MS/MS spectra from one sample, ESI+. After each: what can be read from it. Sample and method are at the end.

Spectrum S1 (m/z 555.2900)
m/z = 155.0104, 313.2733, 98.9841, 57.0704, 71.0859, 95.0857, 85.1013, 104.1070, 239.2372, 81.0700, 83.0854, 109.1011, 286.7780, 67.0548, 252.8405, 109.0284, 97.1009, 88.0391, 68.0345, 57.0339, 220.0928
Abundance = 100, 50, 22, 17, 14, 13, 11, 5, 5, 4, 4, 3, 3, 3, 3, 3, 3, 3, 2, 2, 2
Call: A weak lead: LPI 16:0, C25H49O12P, [M+H-H2O]+. Eluted at 6.3 min.

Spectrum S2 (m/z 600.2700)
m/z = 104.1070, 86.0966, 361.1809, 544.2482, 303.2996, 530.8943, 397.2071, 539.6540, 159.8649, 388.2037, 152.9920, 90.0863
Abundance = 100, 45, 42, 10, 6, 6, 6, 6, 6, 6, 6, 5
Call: By mass alone: 104.1070 C5H14NO+, 86.0966 C5H12N+. Eluted at 6.3 min.

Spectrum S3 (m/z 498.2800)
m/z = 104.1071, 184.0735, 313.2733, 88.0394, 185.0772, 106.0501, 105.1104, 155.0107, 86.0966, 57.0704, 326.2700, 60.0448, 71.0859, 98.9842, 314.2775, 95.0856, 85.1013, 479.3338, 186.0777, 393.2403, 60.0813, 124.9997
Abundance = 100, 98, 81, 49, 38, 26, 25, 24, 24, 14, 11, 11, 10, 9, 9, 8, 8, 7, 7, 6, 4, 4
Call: By mass alone: 106.0501 C3H8NO3+, 104.1071 C5H14NO+, 95.0856 C7H11+, 88.0394 C3H6NO2+, 86.0966 C5H12N+, 71.0859 C5H11+, 60.0448 C2H6NO+, 57.0704 C4H9+. Eluted at 6.3 min.

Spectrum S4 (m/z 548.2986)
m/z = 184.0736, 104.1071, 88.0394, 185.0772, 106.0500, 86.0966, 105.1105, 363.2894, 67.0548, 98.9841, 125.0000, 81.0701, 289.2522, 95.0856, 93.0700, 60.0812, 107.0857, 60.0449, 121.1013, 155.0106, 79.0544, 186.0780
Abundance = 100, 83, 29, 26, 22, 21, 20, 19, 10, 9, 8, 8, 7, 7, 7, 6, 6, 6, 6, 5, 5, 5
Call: A weak lead: LPS 20:3, C26H46NO9P, [M+H]+. Eluted at 6.3 min.

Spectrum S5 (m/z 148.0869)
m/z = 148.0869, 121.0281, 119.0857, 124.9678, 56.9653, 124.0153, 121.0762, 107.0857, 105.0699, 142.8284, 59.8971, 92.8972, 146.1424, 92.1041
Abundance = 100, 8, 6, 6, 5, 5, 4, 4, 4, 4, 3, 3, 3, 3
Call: Tentative composition C8H10N3+. A better scan would help confirm this. Eluted at 6.3 min.

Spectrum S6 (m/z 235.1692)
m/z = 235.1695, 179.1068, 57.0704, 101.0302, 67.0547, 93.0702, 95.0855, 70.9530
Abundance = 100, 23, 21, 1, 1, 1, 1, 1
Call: Likely 3,5-Ditert-butyl-4-hydroxybenzaldehyde, CC(C)(C)c1cc(C=O)cc(C(C)(C)C)c1O (C15H22O2, [M+H]+). Eluted at 6.3 min.
Possible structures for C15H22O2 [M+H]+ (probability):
  0.88 3,5-Ditert-butyl-4-hydroxybenzaldehyde, CC(C)(C)c1cc(C=O)cc(C(C)(C)C)c1O
  0.06 3,5-Di-tert-butylsalicylaldehyde, CC(C)(C)c1cc(C=O)c(O)c(C(C)(C)C)c1
  0.06 other

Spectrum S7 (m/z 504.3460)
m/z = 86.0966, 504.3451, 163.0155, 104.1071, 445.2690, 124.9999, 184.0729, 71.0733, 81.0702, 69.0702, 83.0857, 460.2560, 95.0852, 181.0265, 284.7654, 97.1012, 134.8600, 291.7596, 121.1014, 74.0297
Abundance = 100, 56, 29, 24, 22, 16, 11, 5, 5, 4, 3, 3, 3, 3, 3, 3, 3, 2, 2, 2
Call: Tentative composition C26H51NO6P+. Eluted at 6.4 min.

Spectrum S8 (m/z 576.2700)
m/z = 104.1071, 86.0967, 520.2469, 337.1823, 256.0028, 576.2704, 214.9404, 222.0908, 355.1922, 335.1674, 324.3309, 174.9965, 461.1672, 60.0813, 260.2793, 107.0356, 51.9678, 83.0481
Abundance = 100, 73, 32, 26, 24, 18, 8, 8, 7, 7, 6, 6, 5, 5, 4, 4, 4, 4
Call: A weak lead: PE 20:1;O, C25H48NO9P, [M+K]+. Another ion of the same compound would help confirm this. Eluted at 6.4 min.

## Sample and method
Organism: Mus musculus
Mass spectrometer: Q Exactive
Preparation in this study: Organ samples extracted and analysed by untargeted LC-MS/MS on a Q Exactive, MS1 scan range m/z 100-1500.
Material: liver
Sex: female
Project: ABX 3D Mouse Plates 22-28
